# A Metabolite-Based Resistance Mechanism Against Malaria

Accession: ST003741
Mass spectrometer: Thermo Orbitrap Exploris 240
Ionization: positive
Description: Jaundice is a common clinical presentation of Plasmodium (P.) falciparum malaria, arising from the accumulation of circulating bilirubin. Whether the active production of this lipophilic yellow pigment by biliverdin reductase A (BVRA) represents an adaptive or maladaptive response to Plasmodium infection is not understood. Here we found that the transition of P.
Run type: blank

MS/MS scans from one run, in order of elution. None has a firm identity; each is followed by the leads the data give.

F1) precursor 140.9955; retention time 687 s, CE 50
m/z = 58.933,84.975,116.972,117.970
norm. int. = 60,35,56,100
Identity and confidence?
Reads as inorganic or metal-containing ion. A better scan would help confirm this. (p = 0.78)

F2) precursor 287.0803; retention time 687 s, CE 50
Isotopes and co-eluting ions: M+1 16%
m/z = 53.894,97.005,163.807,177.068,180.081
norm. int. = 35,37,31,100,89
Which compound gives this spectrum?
Tentative composition C9H21O6P2+. A better scan would help confirm this. Much of the strong signal is not assigned to this ion.

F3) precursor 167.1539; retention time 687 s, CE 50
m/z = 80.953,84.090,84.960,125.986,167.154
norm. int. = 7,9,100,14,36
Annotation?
Reads as inorganic or metal-containing ion. A better scan would help confirm this. (p = 0.78) The spectrum may be mixed.

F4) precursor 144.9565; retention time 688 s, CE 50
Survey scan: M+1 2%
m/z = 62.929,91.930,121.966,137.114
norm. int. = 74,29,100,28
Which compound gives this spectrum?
Reads as inorganic or metal-containing ion. (p = 0.65)

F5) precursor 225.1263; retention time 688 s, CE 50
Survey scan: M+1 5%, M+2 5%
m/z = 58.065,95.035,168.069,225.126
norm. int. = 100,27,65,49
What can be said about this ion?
Tentative composition C8H21N2O3S+. (p = 0.56).
Peak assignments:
225.126: C8H21N2O3S+ (precursor)
168.069: C5H14NO3S+
58.065: C3H8N+

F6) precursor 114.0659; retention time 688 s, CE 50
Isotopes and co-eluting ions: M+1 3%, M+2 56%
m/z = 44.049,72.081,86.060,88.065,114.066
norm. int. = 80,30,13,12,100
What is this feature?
C4H8N3O+; most likely C4H7N3O as [M+H]+. No structure assigned. (p = 0.78).
Peak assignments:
114.066: C4H8N3O+ (precursor)
44.049: C2H6N+
Structure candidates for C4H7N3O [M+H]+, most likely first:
Creatinine, CN1CC(=O)NC1=N, p=0.11
none of these, p=0.89

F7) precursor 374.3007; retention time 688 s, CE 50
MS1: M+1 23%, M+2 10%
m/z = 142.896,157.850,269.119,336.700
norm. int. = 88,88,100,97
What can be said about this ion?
Tentative composition C19H40N3O4+. A better scan would help confirm this. Much of the strong signal is not assigned to this ion.

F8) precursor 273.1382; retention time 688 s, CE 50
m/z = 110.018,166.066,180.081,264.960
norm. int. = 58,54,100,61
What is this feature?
C19H17N2+; most likely C19H16N2 as [M+H]+. No structure assigned. A better scan would help confirm this. (p = 0.82) The spectrum may be mixed.
Peak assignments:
180.081: C13H10N+
166.066: C12H8N+
Structure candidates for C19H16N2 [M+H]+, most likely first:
9-(2-pyridin-2-ylethyl)carbazole, c1ccc(CCn2c3ccccc3c3ccccc32)nc1, p=0.27
9-(2-pyridin-4-ylethyl)carbazole, c1ccc2c(c1)c1ccccc1n2CCc1ccncc1, p=0.16
3-(carbazol-9-ylmethyl)aniline, Nc1cccc(Cn2c3ccccc3c3ccccc32)c1, p=0.05
none of these, p=0.52

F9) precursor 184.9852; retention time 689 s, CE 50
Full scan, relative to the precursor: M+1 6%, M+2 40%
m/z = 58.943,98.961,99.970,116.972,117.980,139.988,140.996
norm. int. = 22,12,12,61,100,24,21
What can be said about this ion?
Reads as inorganic or metal-containing ion. (p = 0.80)

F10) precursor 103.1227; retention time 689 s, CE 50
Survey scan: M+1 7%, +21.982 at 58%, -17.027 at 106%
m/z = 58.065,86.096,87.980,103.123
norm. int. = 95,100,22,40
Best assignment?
C5H15N2+; most likely C5H14N2 as [M+H]+. No structure assigned. Class: Organonitrogen compounds. (p = 0.77).
Peak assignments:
103.123: C5H15N2+ (precursor)
86.096: C5H12N+
58.065: C3H8N+
Structure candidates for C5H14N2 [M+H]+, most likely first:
Dimethylaminopropylamine, CN(C)CCCN, p=0.25
N-Isopropylethylenediamine, CC(C)NCCN, p=0.11
2-methylbutane-1,1-diamine, CCC(C)C(N)N, p=0.11
none of these, p=0.53

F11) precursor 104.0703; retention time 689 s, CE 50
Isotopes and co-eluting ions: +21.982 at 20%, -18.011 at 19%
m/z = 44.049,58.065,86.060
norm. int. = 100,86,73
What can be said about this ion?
C4H10NO2+; most likely C4H9NO2 as [M+H]+. No structure assigned. (p = 0.74).
Peak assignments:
86.060: C4H8NO+
58.065: C3H8N+
44.049: C2H6N+

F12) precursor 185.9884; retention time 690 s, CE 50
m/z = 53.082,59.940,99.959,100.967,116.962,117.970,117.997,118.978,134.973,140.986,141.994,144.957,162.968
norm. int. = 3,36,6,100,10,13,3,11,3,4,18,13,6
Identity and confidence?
Reads as inorganic or metal-containing ion. (p = 0.80) The spectrum may be mixed.

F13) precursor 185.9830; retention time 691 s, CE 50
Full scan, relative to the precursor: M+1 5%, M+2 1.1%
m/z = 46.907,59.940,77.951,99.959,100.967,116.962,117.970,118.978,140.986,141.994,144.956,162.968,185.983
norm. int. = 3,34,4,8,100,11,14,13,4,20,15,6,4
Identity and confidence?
Reads as inorganic or metal-containing ion. (p = 0.80)

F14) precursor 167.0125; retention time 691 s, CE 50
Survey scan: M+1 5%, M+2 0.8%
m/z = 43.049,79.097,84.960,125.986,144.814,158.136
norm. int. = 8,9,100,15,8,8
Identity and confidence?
Reads as inorganic or metal-containing ion. (p = 0.65)

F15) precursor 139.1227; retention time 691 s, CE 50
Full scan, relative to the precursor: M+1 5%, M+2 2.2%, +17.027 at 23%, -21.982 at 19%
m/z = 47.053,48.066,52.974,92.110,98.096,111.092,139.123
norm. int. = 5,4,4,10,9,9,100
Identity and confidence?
Composition C8H15N2+; not identified further. A better scan would help confirm this.

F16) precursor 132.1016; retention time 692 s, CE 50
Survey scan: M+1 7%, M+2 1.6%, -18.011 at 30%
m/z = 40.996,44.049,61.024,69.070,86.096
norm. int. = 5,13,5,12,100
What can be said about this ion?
[M+H]+ of C6H13NO2; probably Leucine, CC(C)CC(N)C(=O)O or a near isomer. Class: Carboxylic acids and derivatives. (p = 0.82).
Peak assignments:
86.096: C5H12N+
69.070: C5H9+
44.049: C2H6N+
Structure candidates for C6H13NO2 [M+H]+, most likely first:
Leucine, CC(C)CC(N)C(=O)O, p=0.82
none of these, p=0.18

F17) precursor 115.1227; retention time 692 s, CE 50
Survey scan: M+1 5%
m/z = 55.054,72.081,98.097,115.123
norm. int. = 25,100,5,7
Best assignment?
C6H15N2+; most likely C6H14N2 as [M+H]+. No structure assigned. (p = 0.74).
Peak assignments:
115.123: C6H15N2+ (precursor)
98.097: C6H12N+
72.081: C4H10N+
55.054: C4H7+
Structure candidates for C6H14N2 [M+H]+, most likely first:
2,4,5-trimethylimidazolidine, CC1NC(C)C(C)N1, p=0.05
2-methyl-1,3-diazepane, CC1NCCCCN1, p=0.04
N'-ethenylbutane-1,4-diamine, C=CNCCCCN, p=0.04
2-(aziridin-1-yl)-2-methylpropan-1-amine, CC(C)(CN)N1CC1, p=0.03
none of these, p=0.84

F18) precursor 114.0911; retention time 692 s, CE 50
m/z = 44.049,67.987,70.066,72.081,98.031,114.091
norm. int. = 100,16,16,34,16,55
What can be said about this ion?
C6H12NO+; most likely C6H11NO as [M+H]+. No structure assigned. (p = 0.89) The spectrum may be mixed.
Peak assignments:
114.091: C6H12NO+ (precursor)
72.081: C4H10N+
70.066: C4H8N+
44.049: C2H6N+

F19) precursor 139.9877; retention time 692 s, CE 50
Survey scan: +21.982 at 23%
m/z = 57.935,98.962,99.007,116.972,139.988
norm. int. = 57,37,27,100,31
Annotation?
Reads as inorganic or metal-containing ion. (p = 0.80)
